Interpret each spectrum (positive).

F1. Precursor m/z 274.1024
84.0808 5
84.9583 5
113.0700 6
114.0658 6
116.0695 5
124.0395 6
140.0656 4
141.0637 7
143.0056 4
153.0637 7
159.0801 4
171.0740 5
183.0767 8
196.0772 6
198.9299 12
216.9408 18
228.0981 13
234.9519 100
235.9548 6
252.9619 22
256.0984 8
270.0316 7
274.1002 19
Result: Neutral losses: CH2O2 to 228.0981. Fragments with one fitting formula: 116.0695 C5H10NO2+. No formula scored well. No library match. Elutes at 0.5 min.

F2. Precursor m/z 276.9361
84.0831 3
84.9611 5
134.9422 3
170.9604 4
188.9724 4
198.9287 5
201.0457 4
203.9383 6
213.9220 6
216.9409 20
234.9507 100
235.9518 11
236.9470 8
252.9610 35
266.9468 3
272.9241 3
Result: Likely inorganic or metal-containing ion. (p = 0.80). Elutes at 1.6 min.

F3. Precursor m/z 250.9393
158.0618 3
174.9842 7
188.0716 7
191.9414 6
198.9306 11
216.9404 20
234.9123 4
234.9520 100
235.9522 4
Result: Likely inorganic or metal-containing ion. (p = 0.80). Elutes at 1.2 min.

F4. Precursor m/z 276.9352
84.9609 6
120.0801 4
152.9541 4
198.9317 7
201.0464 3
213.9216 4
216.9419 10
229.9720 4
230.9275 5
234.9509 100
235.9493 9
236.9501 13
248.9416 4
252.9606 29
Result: Likely inorganic or metal-containing ion. (p = 0.80). Elutes at 2.3 min.

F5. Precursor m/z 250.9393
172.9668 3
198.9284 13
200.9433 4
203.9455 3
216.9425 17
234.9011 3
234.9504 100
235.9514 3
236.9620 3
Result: Likely inorganic or metal-containing ion. (p = 0.80). Elutes at 1.6 min.

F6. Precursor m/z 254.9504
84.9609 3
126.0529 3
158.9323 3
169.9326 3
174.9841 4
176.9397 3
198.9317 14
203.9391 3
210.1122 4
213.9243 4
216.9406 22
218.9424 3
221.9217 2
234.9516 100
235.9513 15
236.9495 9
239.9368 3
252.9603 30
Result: Likely inorganic or metal-containing ion. (p = 0.80). Elutes at 1.7 min.

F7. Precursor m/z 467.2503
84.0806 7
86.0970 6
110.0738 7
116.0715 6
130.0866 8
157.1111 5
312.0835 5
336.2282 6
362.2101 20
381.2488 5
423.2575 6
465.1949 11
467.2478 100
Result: Neutral losses: C3H2O3 to 381.2488. Fragments with one fitting formula: 116.0715 C5H10NO2+, 86.0970 C5H12N+, 84.0806 C5H10N+. No formula scored well. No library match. Elutes at 3.0 min.

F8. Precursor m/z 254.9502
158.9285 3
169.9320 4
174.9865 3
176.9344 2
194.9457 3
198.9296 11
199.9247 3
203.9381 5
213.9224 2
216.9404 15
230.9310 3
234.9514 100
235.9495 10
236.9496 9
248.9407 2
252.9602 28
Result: Likely inorganic or metal-containing ion. (p = 0.80). Elutes at 1.2 min.

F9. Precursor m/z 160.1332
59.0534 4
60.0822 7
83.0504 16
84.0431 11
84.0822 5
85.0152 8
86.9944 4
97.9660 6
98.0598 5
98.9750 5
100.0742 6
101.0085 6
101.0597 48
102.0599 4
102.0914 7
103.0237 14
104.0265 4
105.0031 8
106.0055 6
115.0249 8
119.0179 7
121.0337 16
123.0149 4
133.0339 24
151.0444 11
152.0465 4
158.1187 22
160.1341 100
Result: Composition C8H18NO2+; not identified further. Elutes at 0.3 min.

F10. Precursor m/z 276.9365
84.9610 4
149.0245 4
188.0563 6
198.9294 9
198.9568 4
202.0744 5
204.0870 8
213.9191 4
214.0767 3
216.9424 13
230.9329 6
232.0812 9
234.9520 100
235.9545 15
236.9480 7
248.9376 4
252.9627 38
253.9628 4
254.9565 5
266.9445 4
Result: Likely inorganic or metal-containing ion. (p = 0.80). Elutes at 1.1 min.

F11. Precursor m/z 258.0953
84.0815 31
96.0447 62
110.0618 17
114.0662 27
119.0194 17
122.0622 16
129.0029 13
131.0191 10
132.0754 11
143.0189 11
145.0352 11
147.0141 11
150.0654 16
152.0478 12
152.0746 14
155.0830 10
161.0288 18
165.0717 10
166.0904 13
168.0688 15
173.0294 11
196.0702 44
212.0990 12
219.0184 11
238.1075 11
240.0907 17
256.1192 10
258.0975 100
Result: Fragments with one fitting formula: 84.0815 C5H10N+. No formula scored well. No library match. Elutes at 0.3 min.

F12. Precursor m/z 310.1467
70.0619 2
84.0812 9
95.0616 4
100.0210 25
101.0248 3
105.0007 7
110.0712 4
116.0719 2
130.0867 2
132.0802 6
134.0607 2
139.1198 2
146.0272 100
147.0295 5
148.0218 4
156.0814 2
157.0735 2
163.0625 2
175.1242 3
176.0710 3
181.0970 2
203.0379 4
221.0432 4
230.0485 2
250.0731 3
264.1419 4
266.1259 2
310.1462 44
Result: C16H24NO3S+; most likely C16H23NO3S as [M+H]+. No structure assigned. A better scan would help confirm this. (p = 0.70). Elutes at 3.0 min.
Peak assignments: m/z 84.0812 C5H10N+ | m/z 100.0210 C4H6NS+ | m/z 105.0007 C3H5O2S+ | m/z 132.0802 C9H10N+ | m/z 146.0272 C5H8NO2S+ | m/z 148.0218 C8H6NS+ | m/z 310.1462 precursor
Ranked candidates for C16H23NO3S [M+H]+: CCC(C)(C)c1ccc(OCC2NC(C(=O)O)CS2)cc1, p=21% | Cc1ccc(C(C)(C)C)c(OCC2NC(C(=O)O)CS2)c1, p=4% | something else, p=75%

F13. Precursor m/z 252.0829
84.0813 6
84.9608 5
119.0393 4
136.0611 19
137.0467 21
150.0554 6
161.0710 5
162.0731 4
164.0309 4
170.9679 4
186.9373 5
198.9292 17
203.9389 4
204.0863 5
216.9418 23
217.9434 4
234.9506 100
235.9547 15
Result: Ion formula probably C10H15NNaO5+. This ion alone may not settle the call. Some main peaks are unassigned, so the spectrum may be mixed. Elutes at 0.7 min.

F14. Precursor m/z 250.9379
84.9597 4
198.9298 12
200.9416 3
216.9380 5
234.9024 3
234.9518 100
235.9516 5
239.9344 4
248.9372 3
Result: Likely inorganic or metal-containing ion. (p = 0.80). Elutes at 2.2 min.

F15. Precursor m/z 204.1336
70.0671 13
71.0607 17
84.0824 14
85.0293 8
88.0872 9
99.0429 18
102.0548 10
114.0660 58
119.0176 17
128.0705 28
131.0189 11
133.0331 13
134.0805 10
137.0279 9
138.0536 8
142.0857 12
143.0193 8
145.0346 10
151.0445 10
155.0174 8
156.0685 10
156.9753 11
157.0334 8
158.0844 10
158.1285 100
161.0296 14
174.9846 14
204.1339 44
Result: Ion formula probably C8H18N3O3+. The call may need more than this one scan. (p = 0.76). Elutes at 0.3 min.
Peak assignments: m/z 71.0607 C3H7N2+ | m/z 85.0293 C4H5O2+ | m/z 88.0872 C3H10N3+ | m/z 102.0548 C4H8NO2+ | m/z 114.0660 C4H8N3O+ loss of C4H10O2 | m/z 128.0705 C6H10NO2+ loss of C2H8N2O | m/z 134.0805 C5H12NO3+ loss of C3H6N2 | m/z 142.0857 C7H12NO2+ loss of CH6N2O | m/z 158.1285 C7H16N3O+ loss of CH2O2 | m/z 204.1339 precursor

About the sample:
Source: Mus musculus
MS platform: maXis
Preparation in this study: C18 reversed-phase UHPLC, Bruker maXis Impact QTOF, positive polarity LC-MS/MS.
Method: C18 reversed-phase UHPLC, positive mode, maXis Impact
Project: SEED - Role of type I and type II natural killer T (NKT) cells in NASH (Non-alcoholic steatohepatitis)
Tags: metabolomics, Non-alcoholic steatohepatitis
